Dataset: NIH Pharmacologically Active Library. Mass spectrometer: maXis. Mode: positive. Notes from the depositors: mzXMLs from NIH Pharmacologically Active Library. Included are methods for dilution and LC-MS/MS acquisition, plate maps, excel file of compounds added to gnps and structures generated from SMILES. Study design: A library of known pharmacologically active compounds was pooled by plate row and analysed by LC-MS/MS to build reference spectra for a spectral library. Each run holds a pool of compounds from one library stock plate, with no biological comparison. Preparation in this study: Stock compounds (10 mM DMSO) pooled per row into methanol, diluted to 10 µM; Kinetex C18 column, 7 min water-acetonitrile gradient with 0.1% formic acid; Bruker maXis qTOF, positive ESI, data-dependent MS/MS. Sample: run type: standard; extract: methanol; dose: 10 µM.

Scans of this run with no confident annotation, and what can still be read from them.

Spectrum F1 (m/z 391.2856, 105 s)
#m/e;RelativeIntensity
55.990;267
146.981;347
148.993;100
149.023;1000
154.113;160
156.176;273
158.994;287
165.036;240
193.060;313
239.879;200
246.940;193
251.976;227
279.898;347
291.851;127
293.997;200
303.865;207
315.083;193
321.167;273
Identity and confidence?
Tentative composition C24H39O4+. This scan alone may not settle the call. Some main peaks are unassigned, so the spectrum may be mixed.

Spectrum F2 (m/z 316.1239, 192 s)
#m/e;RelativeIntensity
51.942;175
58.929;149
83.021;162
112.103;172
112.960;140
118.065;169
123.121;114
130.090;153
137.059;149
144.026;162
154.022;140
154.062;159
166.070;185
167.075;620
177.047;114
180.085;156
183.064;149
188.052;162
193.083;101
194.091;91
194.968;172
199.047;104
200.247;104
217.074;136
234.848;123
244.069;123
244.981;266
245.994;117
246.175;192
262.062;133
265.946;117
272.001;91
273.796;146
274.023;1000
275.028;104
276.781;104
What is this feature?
Tentative composition C17H19ClN3O+. This scan alone may not settle the call. Some main peaks are unassigned, so the spectrum may be mixed.

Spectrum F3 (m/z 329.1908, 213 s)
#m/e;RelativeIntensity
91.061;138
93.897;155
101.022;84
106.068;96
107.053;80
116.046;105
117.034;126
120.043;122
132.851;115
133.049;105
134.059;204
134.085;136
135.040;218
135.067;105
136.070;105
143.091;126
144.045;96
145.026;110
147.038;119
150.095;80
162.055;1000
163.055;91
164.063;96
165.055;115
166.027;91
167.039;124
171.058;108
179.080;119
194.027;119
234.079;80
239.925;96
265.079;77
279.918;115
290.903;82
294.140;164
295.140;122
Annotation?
Tentatively labetalol, CC(CCc1ccccc1)NCC(O)c1ccc(O)c(C(N)=O)c1 (C19H24N2O3, [M+H]+).

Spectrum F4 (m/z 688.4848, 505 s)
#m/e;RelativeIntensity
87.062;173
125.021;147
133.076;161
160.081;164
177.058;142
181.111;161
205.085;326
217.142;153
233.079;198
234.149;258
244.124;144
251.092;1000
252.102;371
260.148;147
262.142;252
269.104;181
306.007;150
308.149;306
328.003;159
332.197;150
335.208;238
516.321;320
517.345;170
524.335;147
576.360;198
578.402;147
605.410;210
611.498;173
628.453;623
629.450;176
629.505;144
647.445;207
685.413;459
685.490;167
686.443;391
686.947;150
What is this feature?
Tentative composition C44H67NO3P+. Another ion of the same compound would help confirm this.
